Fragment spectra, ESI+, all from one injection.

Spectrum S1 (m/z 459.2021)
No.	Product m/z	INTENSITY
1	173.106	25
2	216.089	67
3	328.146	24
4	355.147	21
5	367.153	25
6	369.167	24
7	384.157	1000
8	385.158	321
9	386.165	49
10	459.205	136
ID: Tentatively Lexipafant, CCOC(=O)C(CC(C)C)N(C)S(=O)(=O)c1ccc(Cn2c(C)nc3cnccc32)cc1 or a related isomer (C23H30N4O4S, [M+H]+). tR 108 s.

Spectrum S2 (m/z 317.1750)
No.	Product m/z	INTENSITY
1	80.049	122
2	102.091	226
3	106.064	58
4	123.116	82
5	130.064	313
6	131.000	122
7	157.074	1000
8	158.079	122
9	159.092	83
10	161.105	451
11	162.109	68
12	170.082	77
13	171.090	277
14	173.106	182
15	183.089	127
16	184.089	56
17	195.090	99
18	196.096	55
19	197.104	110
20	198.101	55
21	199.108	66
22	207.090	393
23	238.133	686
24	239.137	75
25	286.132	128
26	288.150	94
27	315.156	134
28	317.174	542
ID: Reads as calcium adduct ion (CaC16H27N3O+). tR 131 s.

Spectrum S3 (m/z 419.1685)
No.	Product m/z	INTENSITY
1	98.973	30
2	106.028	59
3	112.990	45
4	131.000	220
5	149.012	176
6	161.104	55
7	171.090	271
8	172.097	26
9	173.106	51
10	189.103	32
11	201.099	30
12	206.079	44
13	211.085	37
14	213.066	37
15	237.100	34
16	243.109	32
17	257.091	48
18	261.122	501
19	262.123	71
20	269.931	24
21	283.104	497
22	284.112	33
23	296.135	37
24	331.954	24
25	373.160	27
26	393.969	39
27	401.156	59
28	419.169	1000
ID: Neutral losses: H2O to 401.156. tR 135 s.

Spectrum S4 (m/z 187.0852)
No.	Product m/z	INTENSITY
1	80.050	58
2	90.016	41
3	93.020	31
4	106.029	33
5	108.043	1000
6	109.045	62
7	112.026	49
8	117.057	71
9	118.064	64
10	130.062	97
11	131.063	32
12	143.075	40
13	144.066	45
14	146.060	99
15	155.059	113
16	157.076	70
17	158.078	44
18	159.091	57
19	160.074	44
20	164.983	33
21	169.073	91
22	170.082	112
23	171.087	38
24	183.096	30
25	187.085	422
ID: Ion C11H11N2O+, likely [M+H]+ of C11H10N2O; structure open. This spectrum alone may not be enough to confirm it. tR 113 s.
Fragment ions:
108.043 C6H6NO+ (C5H5N lost)
118.064 C8H8N+ (C3H3NO lost)
155.059 C10H7N2+ (CH4O lost)
160.074 C10H10NO+ (HCN lost)
170.082 C11H10N2+•
187.085 C11H11N2O+ precursor
Candidates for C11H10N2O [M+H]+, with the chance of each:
1-methyl-5-pyridin-3-ylpyrrole-2-carbaldehyde, Cn1c(C=O)ccc1-c1cccnc1 0.20
not listed 0.80

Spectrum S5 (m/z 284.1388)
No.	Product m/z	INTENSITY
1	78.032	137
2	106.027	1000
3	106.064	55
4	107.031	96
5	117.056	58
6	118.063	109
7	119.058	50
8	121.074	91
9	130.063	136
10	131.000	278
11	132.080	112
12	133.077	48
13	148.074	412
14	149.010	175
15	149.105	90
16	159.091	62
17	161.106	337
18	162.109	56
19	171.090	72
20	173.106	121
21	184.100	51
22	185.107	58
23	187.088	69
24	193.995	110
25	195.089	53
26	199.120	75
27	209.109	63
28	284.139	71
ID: By mass alone: 173.106 C11H13N2+, 149.105 C9H13N2+, 118.063 C8H8N+, 106.064 C7H8N+, 78.032 C5H4N+. tR 137 s.

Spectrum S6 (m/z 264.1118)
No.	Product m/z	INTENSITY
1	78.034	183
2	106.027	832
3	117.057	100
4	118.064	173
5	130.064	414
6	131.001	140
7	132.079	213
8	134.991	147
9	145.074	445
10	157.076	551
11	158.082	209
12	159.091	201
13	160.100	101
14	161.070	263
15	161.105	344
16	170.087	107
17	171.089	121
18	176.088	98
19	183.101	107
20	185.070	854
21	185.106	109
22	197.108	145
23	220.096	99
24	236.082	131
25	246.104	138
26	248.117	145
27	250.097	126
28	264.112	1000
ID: Ranked ion formulas (unconfirmed): C14H19NO2P+, score 0.76. The first would be C14H18NO2P as [M+H]+. Under C14H19NO2P+: main product ions: 250.097 C13H17NO2P+, 236.082 C12H15NO2P+, 185.070 C9H14O2P+, 161.070 C7H14O2P+. tR 126 s.

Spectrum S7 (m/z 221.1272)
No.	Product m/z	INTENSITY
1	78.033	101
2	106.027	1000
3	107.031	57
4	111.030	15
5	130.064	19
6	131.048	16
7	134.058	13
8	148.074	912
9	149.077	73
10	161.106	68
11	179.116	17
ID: Ranked ion formulas (unconfirmed): C12H17N2O2+, score 0.67. The first would be C12H16N2O2 as [M+H]+. Under C12H17N2O2+: fragments: 161.106 C10H13N2+, 148.074 C9H10NO+, 106.027 C6H4NO+, 78.033 C5H4N+. tR 118 s.

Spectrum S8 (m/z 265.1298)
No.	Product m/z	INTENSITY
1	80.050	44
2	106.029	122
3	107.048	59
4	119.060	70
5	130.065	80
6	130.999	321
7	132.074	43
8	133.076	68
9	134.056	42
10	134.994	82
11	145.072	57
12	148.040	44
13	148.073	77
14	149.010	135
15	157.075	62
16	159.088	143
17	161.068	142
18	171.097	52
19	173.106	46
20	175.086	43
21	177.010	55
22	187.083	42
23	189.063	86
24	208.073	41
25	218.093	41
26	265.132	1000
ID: Neutral losses: C6H6 to 187.083. By mass alone: 173.106 C11H13N2+, 107.048 C7H7O+. tR 121 s.

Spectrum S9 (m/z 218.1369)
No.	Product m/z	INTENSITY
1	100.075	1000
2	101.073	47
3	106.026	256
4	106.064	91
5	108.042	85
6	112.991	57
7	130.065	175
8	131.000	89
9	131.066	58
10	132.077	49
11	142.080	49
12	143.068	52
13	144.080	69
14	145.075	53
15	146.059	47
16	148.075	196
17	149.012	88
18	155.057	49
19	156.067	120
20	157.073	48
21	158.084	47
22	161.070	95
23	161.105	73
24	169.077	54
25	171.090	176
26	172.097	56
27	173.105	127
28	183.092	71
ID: Ranked ion formulas (unconfirmed): C10H20NO4+, score 0.23. By mass alone: 173.105 C11H13N2+, 161.105 C10H13N2+, 100.075 C5H10NO+. tR 132 s.

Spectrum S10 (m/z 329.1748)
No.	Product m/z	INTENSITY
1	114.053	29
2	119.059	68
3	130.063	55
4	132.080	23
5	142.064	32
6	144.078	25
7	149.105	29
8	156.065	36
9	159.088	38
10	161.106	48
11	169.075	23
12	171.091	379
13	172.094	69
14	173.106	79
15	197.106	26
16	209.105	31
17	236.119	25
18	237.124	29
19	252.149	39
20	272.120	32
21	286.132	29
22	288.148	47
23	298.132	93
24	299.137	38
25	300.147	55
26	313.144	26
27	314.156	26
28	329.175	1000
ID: Reads as calcium adduct ion (CaC17H27N3O+). tR 125 s.

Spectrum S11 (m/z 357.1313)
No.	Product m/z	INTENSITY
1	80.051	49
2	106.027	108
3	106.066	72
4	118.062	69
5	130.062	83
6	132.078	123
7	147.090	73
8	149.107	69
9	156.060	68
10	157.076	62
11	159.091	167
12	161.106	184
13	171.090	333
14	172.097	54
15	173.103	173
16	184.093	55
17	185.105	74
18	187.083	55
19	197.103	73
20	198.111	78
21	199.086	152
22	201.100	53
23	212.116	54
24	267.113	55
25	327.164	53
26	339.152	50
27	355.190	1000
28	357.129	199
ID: By mass alone: 147.090 C9H11N2+. tR 140 s.

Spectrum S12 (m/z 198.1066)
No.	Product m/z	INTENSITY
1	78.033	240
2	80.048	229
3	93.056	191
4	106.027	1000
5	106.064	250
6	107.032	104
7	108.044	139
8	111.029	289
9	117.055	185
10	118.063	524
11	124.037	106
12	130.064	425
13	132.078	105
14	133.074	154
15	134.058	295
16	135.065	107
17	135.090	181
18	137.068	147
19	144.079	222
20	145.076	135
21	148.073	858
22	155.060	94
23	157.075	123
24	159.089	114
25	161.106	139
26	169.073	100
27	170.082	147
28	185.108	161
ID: By mass alone: 80.048 C5H6N+, 78.033 C5H4N+. tR 134 s.

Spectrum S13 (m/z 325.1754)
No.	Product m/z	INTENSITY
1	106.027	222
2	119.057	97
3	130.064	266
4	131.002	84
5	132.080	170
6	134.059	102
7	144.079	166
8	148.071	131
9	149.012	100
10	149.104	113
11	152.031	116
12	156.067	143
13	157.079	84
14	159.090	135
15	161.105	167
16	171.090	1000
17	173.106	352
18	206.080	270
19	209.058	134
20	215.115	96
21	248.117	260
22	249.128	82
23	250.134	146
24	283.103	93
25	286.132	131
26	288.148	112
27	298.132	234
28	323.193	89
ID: By mass alone: 161.105 C10H13N2+, 144.079 C10H10N+. tR 127 s.

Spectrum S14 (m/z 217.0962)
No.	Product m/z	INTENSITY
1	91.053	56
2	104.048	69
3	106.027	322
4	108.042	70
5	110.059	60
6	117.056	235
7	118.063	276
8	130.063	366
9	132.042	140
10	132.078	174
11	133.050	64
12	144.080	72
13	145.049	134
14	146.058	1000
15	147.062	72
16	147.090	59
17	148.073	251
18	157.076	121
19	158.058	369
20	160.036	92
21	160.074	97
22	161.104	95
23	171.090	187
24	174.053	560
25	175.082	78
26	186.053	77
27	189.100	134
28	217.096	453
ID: Ranked ion formulas (unconfirmed): C12H13N2O2+, score 0.73. Under C12H13N2O2+: fragment formulas: 189.100 C11H13N2O+, 186.053 C11H8NO2+, 174.053 C10H8NO2+, 160.074 C10H10NO+, 158.058 C10H8NO+, 147.090 C9H11N2+, 146.058 C9H8NO+, 144.080 C10H10N+, 118.063 C8H8N+, 110.059 C6H8NO+, 108.042 C6H6NO+, 106.027 C6H4NO+, 104.048 C7H6N+, 91.053 C7H7+. Neutral losses: C2H4O2 to 157.076. tR 115 s.

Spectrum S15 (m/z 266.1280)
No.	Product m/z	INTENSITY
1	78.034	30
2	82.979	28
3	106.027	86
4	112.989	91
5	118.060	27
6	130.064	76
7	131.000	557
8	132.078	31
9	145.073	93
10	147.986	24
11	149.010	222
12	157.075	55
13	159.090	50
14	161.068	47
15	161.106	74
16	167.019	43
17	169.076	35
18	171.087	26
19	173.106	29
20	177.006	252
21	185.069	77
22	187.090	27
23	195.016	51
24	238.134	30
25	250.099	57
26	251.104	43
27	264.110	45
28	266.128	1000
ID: By mass alone: 157.075 C10H9N2+. tR 129 s.

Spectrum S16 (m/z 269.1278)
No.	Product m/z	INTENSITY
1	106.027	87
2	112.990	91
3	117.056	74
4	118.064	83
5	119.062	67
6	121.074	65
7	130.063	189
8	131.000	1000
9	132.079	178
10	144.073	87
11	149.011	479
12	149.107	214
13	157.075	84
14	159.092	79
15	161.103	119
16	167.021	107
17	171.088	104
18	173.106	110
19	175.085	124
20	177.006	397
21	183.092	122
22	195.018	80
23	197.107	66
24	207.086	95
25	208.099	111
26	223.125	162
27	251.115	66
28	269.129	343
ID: By mass alone: 173.106 C11H13N2+, 118.064 C8H8N+. tR 143 s.

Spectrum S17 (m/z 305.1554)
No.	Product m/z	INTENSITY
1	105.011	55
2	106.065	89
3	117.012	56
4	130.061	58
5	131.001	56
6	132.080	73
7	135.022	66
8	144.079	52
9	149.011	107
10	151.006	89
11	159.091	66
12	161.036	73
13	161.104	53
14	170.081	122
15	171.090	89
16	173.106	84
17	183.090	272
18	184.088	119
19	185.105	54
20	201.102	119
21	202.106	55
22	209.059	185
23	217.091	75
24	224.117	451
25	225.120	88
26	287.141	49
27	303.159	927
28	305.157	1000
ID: Unassigned. tR 114 s.

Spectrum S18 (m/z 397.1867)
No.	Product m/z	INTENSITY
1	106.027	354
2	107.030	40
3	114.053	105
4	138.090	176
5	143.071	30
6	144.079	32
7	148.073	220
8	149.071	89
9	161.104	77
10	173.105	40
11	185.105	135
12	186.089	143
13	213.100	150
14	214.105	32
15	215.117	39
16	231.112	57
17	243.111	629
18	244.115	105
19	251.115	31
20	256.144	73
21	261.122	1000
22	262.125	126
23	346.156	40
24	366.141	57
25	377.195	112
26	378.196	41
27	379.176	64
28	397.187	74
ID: By mass alone: 114.053 C5H8NO2+. tR 135 s.

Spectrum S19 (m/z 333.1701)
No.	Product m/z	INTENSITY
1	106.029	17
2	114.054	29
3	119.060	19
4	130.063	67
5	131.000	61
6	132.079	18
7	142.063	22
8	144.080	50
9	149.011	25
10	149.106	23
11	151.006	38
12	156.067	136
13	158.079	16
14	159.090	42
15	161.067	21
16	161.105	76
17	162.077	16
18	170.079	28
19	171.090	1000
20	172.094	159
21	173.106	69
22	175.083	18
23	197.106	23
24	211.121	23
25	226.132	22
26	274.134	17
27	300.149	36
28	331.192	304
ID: By mass alone: 173.106 C11H13N2+, 161.105 C10H13N2+. tR 132 s.

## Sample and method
Source: Mus musculus
MS platform: maXis
Study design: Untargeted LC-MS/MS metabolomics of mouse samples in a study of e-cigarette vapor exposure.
Extract: methanol
Method: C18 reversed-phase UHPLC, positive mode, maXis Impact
Study: SEED - - E-cig
